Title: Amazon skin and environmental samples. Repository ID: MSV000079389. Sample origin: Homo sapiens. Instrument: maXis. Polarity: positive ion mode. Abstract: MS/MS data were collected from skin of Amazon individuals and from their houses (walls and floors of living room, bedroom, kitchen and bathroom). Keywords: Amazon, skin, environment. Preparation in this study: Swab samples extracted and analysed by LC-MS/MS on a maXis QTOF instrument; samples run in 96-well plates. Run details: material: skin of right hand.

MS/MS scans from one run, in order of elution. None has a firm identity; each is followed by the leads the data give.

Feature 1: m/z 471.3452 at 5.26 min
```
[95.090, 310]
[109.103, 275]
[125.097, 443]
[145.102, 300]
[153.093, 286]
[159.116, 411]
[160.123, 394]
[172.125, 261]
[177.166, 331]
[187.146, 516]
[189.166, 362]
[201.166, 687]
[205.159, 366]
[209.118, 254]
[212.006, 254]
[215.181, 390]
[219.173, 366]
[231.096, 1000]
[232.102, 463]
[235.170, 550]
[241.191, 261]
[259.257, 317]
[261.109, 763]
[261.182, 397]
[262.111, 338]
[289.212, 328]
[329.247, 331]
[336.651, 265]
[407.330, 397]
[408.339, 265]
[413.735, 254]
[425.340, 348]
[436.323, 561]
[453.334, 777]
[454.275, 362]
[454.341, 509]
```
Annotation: Losses from the precursor: H2O to 453.334, CH2O2 to 425.340, CH2O2 + H2O to 407.330. Ion formula probably C30H47O4+. A better scan would help confirm this. Some main peaks are unassigned, so the spectrum may be mixed.

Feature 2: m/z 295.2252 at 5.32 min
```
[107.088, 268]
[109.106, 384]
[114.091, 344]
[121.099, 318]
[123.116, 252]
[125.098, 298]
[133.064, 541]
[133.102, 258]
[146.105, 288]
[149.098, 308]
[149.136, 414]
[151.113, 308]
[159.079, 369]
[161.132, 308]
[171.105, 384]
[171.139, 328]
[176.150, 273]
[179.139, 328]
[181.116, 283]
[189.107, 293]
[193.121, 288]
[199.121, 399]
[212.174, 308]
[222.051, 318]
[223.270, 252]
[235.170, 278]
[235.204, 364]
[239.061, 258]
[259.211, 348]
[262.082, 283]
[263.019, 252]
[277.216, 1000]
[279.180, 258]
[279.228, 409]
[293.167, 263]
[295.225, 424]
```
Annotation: Losses from the precursor: C2H4O2 to 235.204. Ion formula C18H31O3+; adduct and structure open. A better scan would help confirm this. Some main peaks are unassigned, so the spectrum may be mixed.

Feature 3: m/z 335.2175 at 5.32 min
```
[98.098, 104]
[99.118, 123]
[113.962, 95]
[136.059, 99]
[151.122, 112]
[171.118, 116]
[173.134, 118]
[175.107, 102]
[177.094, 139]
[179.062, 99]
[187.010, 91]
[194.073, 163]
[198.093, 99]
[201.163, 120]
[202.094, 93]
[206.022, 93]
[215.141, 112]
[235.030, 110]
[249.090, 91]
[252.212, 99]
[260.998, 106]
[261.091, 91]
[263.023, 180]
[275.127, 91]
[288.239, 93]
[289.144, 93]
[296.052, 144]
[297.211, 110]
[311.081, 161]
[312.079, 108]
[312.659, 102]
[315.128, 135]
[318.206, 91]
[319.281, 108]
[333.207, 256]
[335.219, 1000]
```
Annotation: Ion formula probably C18H32NaO4+. A better scan would help confirm this. Some main peaks are unassigned, so the spectrum may be mixed.

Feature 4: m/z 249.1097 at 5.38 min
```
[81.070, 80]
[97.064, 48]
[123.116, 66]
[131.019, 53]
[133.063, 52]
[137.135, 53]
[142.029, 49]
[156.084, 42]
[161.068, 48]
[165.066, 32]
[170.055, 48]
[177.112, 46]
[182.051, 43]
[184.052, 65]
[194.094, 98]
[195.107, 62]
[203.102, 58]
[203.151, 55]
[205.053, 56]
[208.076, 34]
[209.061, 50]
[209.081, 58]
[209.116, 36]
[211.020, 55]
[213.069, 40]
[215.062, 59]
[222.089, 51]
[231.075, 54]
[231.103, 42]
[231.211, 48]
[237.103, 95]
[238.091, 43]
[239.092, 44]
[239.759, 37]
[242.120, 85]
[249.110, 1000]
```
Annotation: Ion formula probably C12H18NaO4+.

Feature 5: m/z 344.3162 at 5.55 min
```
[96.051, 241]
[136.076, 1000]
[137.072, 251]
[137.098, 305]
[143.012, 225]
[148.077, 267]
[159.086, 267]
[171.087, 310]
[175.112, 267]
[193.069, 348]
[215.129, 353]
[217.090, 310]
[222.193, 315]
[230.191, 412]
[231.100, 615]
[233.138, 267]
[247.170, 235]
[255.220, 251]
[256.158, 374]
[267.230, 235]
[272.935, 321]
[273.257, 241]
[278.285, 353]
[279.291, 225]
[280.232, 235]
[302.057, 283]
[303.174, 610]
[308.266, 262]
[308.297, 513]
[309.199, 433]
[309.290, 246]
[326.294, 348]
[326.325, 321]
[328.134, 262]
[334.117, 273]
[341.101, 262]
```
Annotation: Ion formula C20H42NO3+; adduct and structure open. Some main peaks are unassigned, so the spectrum may be mixed.

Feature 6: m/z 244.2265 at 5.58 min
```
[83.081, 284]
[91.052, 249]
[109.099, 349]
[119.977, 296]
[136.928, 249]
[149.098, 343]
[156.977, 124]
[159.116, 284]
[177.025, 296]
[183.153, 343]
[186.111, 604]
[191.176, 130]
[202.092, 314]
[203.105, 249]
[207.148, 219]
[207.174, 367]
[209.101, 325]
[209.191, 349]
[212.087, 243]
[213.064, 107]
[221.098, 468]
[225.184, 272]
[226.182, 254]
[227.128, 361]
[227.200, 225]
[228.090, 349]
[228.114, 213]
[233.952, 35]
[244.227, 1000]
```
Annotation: Losses from the precursor: NH3 to 227.200. Ion formula probably C14H30NO2+. A better scan would help confirm this. Some main peaks are unassigned, so the spectrum may be mixed.

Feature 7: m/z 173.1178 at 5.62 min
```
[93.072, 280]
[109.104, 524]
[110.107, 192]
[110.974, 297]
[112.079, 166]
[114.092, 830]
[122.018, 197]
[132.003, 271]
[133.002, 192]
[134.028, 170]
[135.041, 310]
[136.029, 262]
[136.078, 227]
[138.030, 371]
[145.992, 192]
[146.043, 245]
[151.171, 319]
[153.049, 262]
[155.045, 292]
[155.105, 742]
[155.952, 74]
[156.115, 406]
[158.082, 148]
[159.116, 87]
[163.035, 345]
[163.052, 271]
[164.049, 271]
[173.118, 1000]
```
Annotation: Ion formula probably C9H17O3+. Some main peaks are unassigned, so the spectrum may be mixed.

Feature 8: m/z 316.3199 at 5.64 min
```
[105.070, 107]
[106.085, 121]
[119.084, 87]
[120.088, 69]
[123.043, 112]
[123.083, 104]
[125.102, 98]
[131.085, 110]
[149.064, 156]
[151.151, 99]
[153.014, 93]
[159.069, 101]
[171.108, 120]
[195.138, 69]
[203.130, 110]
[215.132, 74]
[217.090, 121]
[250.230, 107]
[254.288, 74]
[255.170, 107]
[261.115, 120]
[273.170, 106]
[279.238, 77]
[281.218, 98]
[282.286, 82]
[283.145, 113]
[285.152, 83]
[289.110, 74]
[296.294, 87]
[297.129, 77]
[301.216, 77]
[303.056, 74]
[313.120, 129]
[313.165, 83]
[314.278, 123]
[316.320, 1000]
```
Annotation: Ion formula probably C19H42NO2+. A better scan would help confirm this.

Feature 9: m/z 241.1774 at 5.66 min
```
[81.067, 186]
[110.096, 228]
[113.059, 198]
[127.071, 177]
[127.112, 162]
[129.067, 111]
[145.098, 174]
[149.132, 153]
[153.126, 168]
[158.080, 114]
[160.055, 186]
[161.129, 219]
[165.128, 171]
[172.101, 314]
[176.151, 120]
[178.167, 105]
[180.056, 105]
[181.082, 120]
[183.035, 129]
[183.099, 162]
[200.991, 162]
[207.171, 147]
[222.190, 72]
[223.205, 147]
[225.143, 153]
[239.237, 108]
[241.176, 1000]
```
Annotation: Ion formula probably C12H26NaO3+. A better scan would help confirm this.

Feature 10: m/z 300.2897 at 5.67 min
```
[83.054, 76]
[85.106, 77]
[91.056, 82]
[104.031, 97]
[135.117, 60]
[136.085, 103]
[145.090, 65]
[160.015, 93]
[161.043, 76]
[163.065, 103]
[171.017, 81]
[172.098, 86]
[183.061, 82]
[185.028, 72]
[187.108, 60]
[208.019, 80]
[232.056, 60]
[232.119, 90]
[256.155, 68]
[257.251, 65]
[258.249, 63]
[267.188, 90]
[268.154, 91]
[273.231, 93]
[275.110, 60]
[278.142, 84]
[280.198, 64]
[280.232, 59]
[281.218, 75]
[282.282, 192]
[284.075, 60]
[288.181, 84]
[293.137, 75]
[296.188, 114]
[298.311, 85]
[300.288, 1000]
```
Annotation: Ion formula probably C18H38NO2+.

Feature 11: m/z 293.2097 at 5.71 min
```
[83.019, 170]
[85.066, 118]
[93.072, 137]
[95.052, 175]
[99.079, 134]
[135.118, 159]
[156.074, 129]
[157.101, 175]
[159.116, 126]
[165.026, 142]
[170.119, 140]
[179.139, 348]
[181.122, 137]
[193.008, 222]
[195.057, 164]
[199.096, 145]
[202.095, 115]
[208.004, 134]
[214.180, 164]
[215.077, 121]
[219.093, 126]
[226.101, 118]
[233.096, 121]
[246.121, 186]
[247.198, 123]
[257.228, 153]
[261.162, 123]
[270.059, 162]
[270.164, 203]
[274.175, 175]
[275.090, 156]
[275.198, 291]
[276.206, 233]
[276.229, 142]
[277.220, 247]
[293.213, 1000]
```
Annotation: Losses from the precursor: H2O to 275.198. Ion formula probably C18H29O3+. A better scan would help confirm this. Some main peaks are unassigned, so the spectrum may be mixed.

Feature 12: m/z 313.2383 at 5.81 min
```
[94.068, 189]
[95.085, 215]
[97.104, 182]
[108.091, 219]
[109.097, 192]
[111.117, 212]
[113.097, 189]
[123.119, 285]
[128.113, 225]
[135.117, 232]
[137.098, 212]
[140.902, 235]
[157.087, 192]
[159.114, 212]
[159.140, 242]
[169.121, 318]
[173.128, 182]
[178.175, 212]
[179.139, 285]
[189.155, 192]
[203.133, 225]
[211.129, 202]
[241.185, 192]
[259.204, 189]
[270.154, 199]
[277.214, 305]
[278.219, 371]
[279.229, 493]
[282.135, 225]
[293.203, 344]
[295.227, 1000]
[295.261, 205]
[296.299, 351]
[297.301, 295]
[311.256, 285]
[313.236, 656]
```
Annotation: Losses from the precursor: H2O to 295.227. Ion C18H33O4+, likely [M+H]+ of C18H32O4; structure open. Some main peaks are unassigned, so the spectrum may be mixed.

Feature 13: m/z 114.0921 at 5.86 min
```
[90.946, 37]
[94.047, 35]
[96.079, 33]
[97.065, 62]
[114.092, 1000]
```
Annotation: Losses from the precursor: NH3 to 97.065. Ion formula C6H12NO+; adduct and structure open. A better scan would help confirm this.

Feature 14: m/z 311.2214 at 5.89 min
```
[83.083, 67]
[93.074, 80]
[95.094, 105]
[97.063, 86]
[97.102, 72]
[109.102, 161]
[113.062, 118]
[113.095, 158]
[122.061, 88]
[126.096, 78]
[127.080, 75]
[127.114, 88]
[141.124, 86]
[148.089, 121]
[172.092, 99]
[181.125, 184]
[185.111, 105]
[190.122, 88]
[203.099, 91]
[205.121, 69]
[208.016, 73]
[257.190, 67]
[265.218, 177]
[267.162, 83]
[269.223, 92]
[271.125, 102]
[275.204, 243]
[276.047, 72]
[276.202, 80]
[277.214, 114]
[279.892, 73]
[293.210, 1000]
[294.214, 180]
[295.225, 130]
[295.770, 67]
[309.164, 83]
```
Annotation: Losses from the precursor: H2O to 293.210. Ion C18H31O4+, likely [M+H]+ of C18H30O4; structure open.

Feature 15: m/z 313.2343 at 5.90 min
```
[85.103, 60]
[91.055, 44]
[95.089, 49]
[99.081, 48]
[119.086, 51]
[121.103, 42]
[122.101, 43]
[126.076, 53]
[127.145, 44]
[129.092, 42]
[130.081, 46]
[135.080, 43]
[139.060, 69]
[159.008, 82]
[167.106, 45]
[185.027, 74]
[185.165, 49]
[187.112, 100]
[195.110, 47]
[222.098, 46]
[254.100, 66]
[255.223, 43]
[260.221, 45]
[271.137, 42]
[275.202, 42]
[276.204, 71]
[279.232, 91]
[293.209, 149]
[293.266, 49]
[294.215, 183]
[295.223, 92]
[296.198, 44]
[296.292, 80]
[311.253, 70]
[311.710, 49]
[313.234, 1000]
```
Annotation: Losses from the precursor: H2O to 295.223. No confident formula. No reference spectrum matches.

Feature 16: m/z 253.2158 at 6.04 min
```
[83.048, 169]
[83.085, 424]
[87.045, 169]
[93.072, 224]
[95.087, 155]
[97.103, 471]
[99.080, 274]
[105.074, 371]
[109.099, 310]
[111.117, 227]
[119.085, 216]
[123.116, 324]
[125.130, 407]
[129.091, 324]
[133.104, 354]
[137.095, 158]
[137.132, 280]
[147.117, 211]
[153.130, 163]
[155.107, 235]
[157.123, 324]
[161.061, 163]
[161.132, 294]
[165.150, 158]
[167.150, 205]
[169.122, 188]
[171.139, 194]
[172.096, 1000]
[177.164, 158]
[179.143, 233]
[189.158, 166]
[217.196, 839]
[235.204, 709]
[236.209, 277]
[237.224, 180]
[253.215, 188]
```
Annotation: Ion formula C16H29O2+; adduct and structure open.
